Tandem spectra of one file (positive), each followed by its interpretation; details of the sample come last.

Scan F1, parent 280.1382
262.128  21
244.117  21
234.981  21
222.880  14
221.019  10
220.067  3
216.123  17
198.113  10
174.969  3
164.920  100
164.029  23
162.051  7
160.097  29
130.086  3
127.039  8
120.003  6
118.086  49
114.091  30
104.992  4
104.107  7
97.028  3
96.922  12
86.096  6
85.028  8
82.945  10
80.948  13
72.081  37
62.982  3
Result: C11H22NO7+; most likely C11H21NO7 as [M+H]+. No structure assigned. Much of the strong signal is not assigned to this ion. Elutes at 0.4 min.

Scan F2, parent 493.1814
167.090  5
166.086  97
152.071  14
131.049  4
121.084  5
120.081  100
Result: By mass alone: 152.071 C8H10NO2+, 120.081 C8H10N+. Elutes at 0.5 min.

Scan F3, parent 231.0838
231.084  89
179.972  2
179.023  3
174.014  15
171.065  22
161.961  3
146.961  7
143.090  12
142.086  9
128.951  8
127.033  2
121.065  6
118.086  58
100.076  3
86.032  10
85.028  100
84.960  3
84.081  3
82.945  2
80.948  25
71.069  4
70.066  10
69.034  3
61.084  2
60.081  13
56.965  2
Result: Likely inorganic or metal-containing ion. This scan alone may not settle the call. Elutes at 0.4 min.

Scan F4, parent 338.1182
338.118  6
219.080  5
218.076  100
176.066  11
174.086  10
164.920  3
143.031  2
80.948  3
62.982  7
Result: Neutral losses: C6H10O5 to 176.066. By mass alone: 174.086 C6H12N3O3+. Elutes at 0.4 min.

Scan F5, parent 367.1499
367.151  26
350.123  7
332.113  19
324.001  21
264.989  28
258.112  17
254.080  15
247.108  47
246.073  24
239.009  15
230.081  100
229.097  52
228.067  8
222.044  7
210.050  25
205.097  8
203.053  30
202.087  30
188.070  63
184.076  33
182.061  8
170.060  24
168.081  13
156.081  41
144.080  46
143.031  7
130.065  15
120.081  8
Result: Formula candidates: C17H23N2O7+, score 0.80. The first would be C17H22N2O7 as [M+H]+. If C17H23N2O7+: fragments: 350.123 C17H20NO7+, 332.113 C17H18NO6+, 258.112 C15H16NO3+, 254.080 C15H12NO3+, 247.108 C13H15N2O3+, 230.081 C13H12NO3+, 229.097 C13H13N2O2+, 205.097 C11H13N2O2+, 202.087 C12H12NO2+, 188.070 C11H10NO2+, 184.076 C12H10NO+, 182.061 C12H8NO+, 170.060 C11H8NO+, 168.081 C12H10N+, 156.081 C11H10N+, 144.080 C10H10N+, 130.065 C9H8N+, 120.081 C8H10N+. Neutral losses: H2O + NH3 to 332.113. Elutes at 0.4 min.

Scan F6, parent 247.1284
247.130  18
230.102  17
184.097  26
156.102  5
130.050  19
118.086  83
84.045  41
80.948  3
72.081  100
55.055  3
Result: Likely gamma-glutamylvaline, CC(C)C(NC(=O)CCC(N)C(=O)O)C(=O)O (C10H18N2O5, [M+H]+). Class: Carboxylic acids and derivatives. Elutes at 0.4 min.
Chance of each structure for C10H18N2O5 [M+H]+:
- gamma-glutamylvaline, CC(C)C(NC(=O)CCC(N)C(=O)O)C(=O)O (71%)
- 2-amino-5-[[(1S)-1-carboxybutyl]amino]-5-oxopentanoic acid, CCCC(NC(=O)CCC(N)C(=O)O)C(=O)O (4%)
- something else (25%)
Annotated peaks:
- m/z 247.130 C10H19N2O5+ precursor
- m/z 230.102 C10H16NO5+
- m/z 184.097 C9H14NO3+
- m/z 156.102 C8H14NO2+
- m/z 130.050 C5H8NO3+ (piece *C(=O)CCC(N)C(=O)O)
- m/z 118.086 C5H12NO2+ (piece *NC(C(=O)O)C(C)C)
- m/z 84.045 C4H6NO+
- m/z 72.081 C4H10N+ valine immonium

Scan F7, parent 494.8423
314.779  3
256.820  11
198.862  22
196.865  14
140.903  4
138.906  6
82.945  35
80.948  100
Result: Likely inorganic or metal-containing ion. Elutes at 0.4 min.

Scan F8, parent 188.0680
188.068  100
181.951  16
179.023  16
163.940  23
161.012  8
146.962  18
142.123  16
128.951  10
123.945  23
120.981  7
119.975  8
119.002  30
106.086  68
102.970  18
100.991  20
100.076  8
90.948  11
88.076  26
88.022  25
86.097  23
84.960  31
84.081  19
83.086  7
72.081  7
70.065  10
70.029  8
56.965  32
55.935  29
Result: Ion formula C9H11NNaO2+; adduct and structure open. Another ion of the same compound would help confirm this. Much of the strong signal is not assigned to this ion. Elutes at 0.5 min.

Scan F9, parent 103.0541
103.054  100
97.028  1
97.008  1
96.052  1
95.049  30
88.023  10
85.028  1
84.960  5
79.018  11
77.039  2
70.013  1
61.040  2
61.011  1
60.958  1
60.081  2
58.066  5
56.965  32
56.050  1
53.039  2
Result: Ion formula C8H7+; adduct and structure open. Possibly formed in the source. Elutes at 0.5 min.

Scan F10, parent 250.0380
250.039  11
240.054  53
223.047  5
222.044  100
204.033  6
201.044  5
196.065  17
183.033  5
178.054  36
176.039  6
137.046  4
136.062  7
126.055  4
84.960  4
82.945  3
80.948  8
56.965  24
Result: Likely calcium adduct ion: CaC10H12NO4+. Elutes at 0.5 min.

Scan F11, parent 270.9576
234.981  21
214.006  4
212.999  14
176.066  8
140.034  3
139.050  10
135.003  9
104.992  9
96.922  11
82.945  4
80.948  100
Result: Likely inorganic or metal-containing ion. This scan alone may not settle the call. Elutes at 0.4 min.

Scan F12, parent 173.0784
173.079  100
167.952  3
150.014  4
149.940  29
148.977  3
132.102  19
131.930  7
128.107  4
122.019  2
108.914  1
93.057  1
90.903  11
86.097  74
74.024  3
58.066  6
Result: No annotation. Elutes at 0.4 min.

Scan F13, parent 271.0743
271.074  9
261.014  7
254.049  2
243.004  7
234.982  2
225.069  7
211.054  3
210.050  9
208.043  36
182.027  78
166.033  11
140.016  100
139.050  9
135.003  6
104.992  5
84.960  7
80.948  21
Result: Likely 3-(Cystein-S-yl)paracetamol, CC(=O)Nc1ccc(O)c(SCC(N)C(=O)O)c1 (C11H14N2O4S, [M+H]+). Class: Carboxylic acids and derivatives. Elutes at 0.5 min.
Chance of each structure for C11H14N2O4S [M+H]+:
- 3-(Cystein-S-yl)paracetamol, CC(=O)Nc1ccc(O)c(SCC(N)C(=O)O)c1 (74%)
- something else (26%)
Annotated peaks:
- m/z 271.074 C11H15N2O4S+ precursor
- m/z 225.069 C10H13N2O2S+
- m/z 208.043 C10H10NO2S+
- m/z 182.027 C8H8NO2S+ (piece *Sc1cc(NC(C)=O)ccc1O)
- m/z 166.033 C8H8NOS+
- m/z 140.016 C6H6NOS+
- m/z 139.050 C6H7N2O2+

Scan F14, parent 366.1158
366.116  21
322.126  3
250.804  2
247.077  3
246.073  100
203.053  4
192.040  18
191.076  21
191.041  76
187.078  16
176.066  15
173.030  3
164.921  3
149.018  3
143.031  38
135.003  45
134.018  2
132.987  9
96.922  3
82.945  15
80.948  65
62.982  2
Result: C15H21NNaO8+; most likely C15H21NO8 as [M+Na]+. No structure assigned. Elutes at 0.4 min.

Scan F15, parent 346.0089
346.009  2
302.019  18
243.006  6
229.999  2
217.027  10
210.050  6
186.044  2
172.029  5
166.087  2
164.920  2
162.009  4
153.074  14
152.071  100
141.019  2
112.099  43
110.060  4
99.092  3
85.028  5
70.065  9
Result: Neutral losses: CO2 to 302.019. By mass alone: 70.065 C4H8N+. Elutes at 0.5 min.

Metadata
Organism: Homo sapiens
MS platform: Q Exactive
Material: serum (NIST SRM 1950)
Extract: 80% ethanol
Method: Kinetex 1.3 um C18
Dose: dilution factor 1
Study: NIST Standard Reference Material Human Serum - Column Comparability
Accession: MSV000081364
